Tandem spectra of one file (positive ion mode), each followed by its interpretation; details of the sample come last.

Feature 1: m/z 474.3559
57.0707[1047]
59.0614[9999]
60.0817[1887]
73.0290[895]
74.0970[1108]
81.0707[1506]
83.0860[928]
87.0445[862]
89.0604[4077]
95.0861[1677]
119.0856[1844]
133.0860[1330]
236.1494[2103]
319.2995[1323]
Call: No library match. Formula: undetermined. Low-mass fragments fit 133.0860 C6H13O3+, 119.0856 C9H11+, 95.0861 C7H11+, 87.0445 C4H7O2+, 83.0860 C6H11+, 74.0970 C4H12N+, 73.0290 C3H5O2+. Retention time: 10 s. Energy setting: 35.

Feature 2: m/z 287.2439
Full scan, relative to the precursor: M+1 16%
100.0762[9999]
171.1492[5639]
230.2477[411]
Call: [M+H]+ of C14H30N4O2, probably N1,N12-Diacetylspermine, CC(=O)NCCCNCCCCNCCCNC(C)=O. Likely class: Carboximidic acids and derivatives. Estimated probability 0.73. Retention time: 42 s. Energy setting: 35.
Possible structures for C14H30N4O2 [M+H]+ (probability): N1,N12-Diacetylspermine, CC(=O)NCCCNCCCCNCCCNC(C)=O: 73%; other: 27%
Peaks: 100.0762: C5H10NO+; 171.1492: C9H19N2O+

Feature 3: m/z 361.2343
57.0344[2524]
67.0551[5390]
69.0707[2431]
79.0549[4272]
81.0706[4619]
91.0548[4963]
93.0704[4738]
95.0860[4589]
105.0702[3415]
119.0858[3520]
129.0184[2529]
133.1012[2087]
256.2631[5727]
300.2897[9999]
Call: Likely formula C20H34O4 ([M+Na]+, ion C20H34NaO4+). Estimated probability 0.97. Retention time: 46 s. Energy setting: 35.
Peaks: 57.0344: C3H5O+; 67.0551: C5H7+; 69.0707: C5H9+; 79.0549: C6H7+; 81.0706: C6H9+; 91.0548: C7H7+; 93.0704: C7H9+; 95.0860: C7H11+; 105.0702: C8H9+; 119.0858: C9H11+; 129.0184: C5H5O4+; 133.1012: C10H13+

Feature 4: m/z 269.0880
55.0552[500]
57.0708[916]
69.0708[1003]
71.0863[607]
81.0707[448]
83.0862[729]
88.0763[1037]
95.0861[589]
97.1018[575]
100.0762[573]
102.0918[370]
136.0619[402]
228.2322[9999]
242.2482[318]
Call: Tentative composition C10H13N4O5+. The call may need more than this one scan. Retention time: 65 s. Energy setting: 35.

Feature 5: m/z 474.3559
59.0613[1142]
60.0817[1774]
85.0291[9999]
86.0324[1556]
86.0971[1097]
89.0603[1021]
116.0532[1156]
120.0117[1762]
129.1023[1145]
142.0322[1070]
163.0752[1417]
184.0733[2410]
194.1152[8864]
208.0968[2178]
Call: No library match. Formula: undetermined. Low-mass fragments fit 129.1023 C6H13N2O+, 89.0603 C4H9O2+. Retention time: 85 s. Energy setting: 35.

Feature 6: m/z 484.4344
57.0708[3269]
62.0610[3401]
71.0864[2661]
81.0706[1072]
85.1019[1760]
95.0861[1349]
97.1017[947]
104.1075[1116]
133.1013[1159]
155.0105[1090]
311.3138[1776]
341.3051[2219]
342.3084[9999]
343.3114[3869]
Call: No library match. Formula: undetermined. Low-mass fragments fit 133.1013 C10H13+, 104.1075 C5H14NO+, 97.1017 C7H13+, 95.0861 C7H11+. Retention time: 100 s. Energy setting: 35.

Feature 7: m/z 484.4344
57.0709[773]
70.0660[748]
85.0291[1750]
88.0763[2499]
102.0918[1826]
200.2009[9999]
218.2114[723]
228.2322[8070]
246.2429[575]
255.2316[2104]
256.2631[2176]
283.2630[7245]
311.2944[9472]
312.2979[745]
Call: Tentative composition C29H58NO4+. Estimated probability 0.55. The spectrum may be mixed. Retention time: 206 s. Energy setting: 35.
Peaks: 70.0660: C4H8N+; 85.0291: C4H5O2+; 88.0763: C4H10NO+; 102.0918: C5H12NO+; 200.2009: C12H26NO+; 218.2114: C12H28NO2+; 228.2322: C14H30NO+; 246.2429: C14H32NO2+; 255.2316: C16H31O2+; 256.2631: C16H34NO+; 283.2630: C18H35O2+; 311.2944: C20H39O2+

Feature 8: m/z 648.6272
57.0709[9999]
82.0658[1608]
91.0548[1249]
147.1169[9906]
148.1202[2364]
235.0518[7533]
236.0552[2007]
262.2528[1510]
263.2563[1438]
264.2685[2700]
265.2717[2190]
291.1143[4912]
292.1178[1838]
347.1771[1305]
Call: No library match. Formula: undetermined. Low-mass fragments fit 147.1169 C11H15+, 91.0548 C7H7+. Retention time: 799 s. Energy setting: 45.

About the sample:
Organism or sample type: Homo sapiens
Acquired on: Thermo LTQ XL
Material: lung tissue
This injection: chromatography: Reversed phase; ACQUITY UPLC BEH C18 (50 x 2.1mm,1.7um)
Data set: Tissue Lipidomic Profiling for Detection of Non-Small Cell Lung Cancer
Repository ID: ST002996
